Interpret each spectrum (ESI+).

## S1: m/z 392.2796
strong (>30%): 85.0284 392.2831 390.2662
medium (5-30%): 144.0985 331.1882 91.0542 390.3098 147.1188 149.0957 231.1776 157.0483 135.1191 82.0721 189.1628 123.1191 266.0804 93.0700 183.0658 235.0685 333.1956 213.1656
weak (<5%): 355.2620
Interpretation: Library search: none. Formula: undetermined. Fragments with one fitting formula: 93.0700 C7H9+, 91.0542 C7H7+, 85.0284 C4H5O2+. Retention 248 s.

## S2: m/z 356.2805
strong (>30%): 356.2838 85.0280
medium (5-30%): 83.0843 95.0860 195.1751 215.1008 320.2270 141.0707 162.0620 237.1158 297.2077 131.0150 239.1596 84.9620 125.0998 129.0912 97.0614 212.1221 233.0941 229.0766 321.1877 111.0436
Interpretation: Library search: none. Formula: undetermined. Fragments with one fitting formula: 129.0912 C7H13O2+, 95.0860 C7H11+, 85.0280 C4H5O2+. Retention 248 s.

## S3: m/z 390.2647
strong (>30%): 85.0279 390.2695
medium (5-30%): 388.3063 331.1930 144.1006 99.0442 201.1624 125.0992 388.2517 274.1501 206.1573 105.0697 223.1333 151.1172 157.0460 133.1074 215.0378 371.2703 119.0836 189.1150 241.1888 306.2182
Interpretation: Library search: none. Formula: undetermined. Fragments with one fitting formula: 105.0697 C8H9+, 99.0442 C5H7O2+. Retention 249 s.

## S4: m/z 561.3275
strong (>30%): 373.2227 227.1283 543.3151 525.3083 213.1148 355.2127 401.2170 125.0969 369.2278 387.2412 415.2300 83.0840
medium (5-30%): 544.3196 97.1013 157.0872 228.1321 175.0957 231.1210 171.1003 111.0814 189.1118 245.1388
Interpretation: Best ion formula, uncertain: C28H49O11+. Retention 250 s.
Peaks: 97.1013 C7H13+; 111.0814 C7H11O+; 125.0969 C8H13O+; 175.0957 C8H15O4+; 189.1118 C9H17O4+; 227.1283 C12H19O4+; 245.1388 C12H21O5+; 355.2127 C19H31O6+; 369.2278 C20H33O6+ (C8H16O5 lost); 373.2227 C19H33O7+ (C9H16O4 lost); 401.2170 C20H33O8+ (C8H16O3 lost); 525.3083 C28H45O9+ (2 H2O lost); 543.3151 C28H47O10+ (H2O lost)

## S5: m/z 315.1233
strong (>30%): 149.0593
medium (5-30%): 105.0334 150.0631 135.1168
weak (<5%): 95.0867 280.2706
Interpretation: [M+H]+ of C18H18O5; best candidate, uncertain: Diethylene glycol dibenzoate, O=C(OCCOCCOC(=O)c1ccccc1)c1ccccc1. Retention 250 s.
Ranked candidates for C18H18O5 [M+H]+: 0.52 Diethylene glycol dibenzoate, O=C(OCCOCCOC(=O)c1ccccc1)c1ccccc1; 0.48 something else
Peaks: 105.0334 C7H5O+; 135.1168 C10H15+ (C8H4O5 lost); 149.0593 C9H9O2+ (C9H10O3 lost)

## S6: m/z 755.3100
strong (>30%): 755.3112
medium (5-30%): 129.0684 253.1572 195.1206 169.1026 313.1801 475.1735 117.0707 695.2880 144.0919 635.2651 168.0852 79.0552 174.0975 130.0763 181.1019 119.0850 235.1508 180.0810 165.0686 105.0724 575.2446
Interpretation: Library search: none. Formula: undetermined. Precursor loses C2H4O2 to 695.2880, C6H12O6 to 575.2446. Retention 251 s.

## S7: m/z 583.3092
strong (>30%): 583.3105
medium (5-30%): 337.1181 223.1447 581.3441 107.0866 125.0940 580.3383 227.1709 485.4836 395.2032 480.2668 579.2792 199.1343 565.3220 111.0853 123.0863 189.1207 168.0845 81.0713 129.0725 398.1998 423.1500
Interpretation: Best ion formula, uncertain: C28H48NaO11+. Another ion of the same compound would help confirm this. Retention 251 s.

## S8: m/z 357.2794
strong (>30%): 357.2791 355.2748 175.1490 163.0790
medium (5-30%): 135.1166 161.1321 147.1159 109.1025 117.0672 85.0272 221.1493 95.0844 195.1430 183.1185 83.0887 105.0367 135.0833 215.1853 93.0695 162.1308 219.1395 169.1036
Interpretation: Best ion formula, uncertain: C24H37O2+. Retention 252 s.

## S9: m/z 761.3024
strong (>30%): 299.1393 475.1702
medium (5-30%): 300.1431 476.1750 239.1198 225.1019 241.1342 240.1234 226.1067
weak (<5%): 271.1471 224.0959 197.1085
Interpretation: Best ion formula, uncertain: C39H45N4O12+. This scan alone may not settle the call. Retention 253 s.
Ranked candidates for C39H44N4O12 [M+H]+: 0.11 Bilirubin glucuronide, C=CC1=C(C)C(=Cc2[nH]c(Cc3[nH]c(C=C4NC(=O)C(C)=C4C=C)c(C)c3CCC(=O)O)c(CCC(=O)OC3OC(C(=O)O)C(O)C(O)C3O)c2C)NC1=O; 0.07 mono(glucosyluronic acid)bilirubin, C=CC1=C(C)C(=Cc2[nH]c(Cc3[nH]c(C=C4NC(=O)C(C)=C4C=C)c(C)c3CCC(=O)OC3OC(C(=O)O)C(O)C(O)C3O)c(CCC(=O)O)c2C)NC1=O; 0.03 C=CC1=C(C)C(=Cc2[nH]c(Cc3[nH]c(C=C4NC(=O)C(C)=C4C=C)c(C)c3CCC(=O)O)c(CCC(=O)OC3C(O)OC(C(=O)O)C(O)C3O)c2C)NC1=O; 0.03 C=CC1=C(C)C(=CC2=NC(Cc3[nH]c(C=C4NC(=O)C(C)=C4C=C)c(C)c3CCC(=O)OC3OC(C(=O)O)C(O)C(O)C3O)C(CCC(=O)O)=C2C)NC1=O; 0.76 something else
Peaks: 197.1085 C13H13N2+; 225.1019 C14H13N2O+; 226.1067 C11H16NO4+; 240.1234 C12H18NO4+; 241.1342 C15H17N2O+; 299.1393 C17H19N2O3+; 475.1702 C23H27N2O9+

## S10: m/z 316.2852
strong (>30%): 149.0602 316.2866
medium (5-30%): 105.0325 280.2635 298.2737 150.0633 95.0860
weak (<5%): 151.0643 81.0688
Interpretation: Ion C18H38NO3+, likely [M+H]+ of C18H37NO3; structure open. Retention 254 s.

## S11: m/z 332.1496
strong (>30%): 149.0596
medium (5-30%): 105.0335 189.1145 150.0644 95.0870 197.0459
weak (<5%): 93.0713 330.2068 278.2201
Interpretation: Best ion formula, uncertain: C18H22NO5+. Retention 255 s.
Peaks: 105.0335 C7H5O+; 149.0596 C9H9O2+ (C9H13NO3 lost)

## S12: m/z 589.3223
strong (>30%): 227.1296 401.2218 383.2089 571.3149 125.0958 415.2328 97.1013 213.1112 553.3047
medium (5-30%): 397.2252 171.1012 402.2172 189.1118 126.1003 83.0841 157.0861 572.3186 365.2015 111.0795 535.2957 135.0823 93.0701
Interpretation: Composition C29H49O12+; not identified further. This scan alone may not settle the call. Retention 256 s.

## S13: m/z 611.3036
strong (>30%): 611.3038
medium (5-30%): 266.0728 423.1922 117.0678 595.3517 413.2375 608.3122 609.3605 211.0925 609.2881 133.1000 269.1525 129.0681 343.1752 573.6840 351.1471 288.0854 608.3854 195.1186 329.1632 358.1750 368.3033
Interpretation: Composition C29H48NaO12+; not identified further. Another ion of the same compound would help confirm this. Retention 258 s.

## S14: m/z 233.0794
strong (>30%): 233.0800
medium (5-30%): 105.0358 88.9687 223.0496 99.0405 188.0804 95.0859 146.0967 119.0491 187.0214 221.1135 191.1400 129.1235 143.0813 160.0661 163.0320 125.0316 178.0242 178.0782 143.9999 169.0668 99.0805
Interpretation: Best ion formula, uncertain: C11H14NaO4+. This scan alone may not settle the call. Retention 258 s.

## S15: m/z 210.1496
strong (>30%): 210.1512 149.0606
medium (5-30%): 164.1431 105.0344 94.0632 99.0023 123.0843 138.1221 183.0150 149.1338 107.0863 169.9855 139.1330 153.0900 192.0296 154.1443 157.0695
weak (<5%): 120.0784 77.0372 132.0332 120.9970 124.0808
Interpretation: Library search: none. Formula: undetermined. Precursor loses CH2O2 to 164.1431. Fragments with one fitting formula: 164.1431 C11H18N+. Retention 260 s.

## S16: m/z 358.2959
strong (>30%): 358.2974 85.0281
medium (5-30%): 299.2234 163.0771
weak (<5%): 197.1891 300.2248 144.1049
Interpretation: Best ion formula, uncertain: C20H40NO4+. This scan alone may not settle the call. Retention 261 s.
Peaks: 85.0281 C4H5O2+; 358.2974 C20H40NO4+ precursor

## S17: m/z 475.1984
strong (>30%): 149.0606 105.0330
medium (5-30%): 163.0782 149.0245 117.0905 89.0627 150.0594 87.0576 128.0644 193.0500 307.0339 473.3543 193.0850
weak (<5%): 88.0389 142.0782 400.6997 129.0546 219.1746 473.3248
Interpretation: Best ion formula, uncertain: C25H31O9+. This scan alone may not settle the call. Retention 261 s.
Ranked candidates for C25H30O9 [M+H]+: 0.28 O=C(OCCOCCOCCOCCOCCOC(=O)c1ccccc1)C(=O)c1ccccc1; 0.72 something else
Peaks: 105.0330 C7H5O+; 117.0905 C6H13O2+; 129.0546 C6H9O3+; 149.0606 C9H9O2+; 193.0500 C10H9O4+; 219.1746 C15H23O+

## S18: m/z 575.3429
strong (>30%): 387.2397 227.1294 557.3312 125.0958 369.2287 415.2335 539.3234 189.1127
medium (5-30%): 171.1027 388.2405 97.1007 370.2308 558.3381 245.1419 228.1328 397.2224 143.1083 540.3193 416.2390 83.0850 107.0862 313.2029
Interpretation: Composition C29H51O11+; not identified further. Retention 262 s.
Peaks: 83.0850 C6H11+; 97.1007 C7H13+; 107.0862 C8H11+; 125.0958 C8H13O+; 171.1027 C9H15O3+; 189.1127 C9H17O4+; 369.2287 C20H33O6+; 397.2224 C21H33O7+ (C8H18O4 lost); 415.2335 C21H35O8+ (C8H16O3 lost); 539.3234 C29H47O9+ (2 H2O lost); 557.3312 C29H49O10+ (H2O lost)

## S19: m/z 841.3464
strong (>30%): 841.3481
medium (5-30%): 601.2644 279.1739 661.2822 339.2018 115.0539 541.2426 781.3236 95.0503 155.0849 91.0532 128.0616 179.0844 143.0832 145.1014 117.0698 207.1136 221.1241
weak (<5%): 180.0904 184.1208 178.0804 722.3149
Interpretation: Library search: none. Formula: undetermined. Precursor loses C2H4O2 to 781.3236, C6H12O6 to 661.2822. Fragments with one fitting formula: 145.1014 C11H13+, 117.0698 C9H9+, 115.0539 C9H7+. Retention 262 s.

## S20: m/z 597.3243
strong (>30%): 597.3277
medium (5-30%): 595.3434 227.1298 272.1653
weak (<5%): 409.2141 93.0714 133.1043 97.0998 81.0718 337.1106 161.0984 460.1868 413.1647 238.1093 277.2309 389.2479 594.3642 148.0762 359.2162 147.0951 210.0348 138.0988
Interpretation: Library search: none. Formula: undetermined. Retention 264 s.

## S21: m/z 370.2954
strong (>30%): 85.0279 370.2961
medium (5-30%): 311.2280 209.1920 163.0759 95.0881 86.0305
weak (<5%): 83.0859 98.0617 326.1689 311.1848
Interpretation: Best ion formula, uncertain: C21H40NO4+. Retention 264 s.
Peaks: 83.0859 C6H11+; 85.0279 C4H5O2+; 163.0759 C10H11O2+; 370.2961 C21H40NO4+ precursor

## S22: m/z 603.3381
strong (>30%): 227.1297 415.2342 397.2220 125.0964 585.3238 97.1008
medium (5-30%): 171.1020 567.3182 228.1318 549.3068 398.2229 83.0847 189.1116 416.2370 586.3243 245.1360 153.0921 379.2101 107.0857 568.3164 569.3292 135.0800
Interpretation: Composition C30H51O12+; not identified further. Retention 266 s.
Peaks: 83.0847 C6H11+; 97.1008 C7H13+; 107.0857 C8H11+; 125.0964 C8H13O+; 135.0800 C9H11O+; 153.0921 C9H13O2+; 171.1020 C9H15O3+; 189.1116 C9H17O4+; 397.2220 C21H33O7+; 415.2342 C21H35O8+ (C9H16O4 lost); 549.3068 C30H45O9+ (3 H2O lost); 567.3182 C30H47O10+ (2 H2O lost)

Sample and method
Sample origin: Homo sapiens
MS platform: maXis
Recent antibiotic use: <1 week
Extract: ethanol extraction
Clinical group: rotavirus vaccine non-responder
Material: stool
Title: CMI - UVA Fecal Metabolomics 10.11.2018
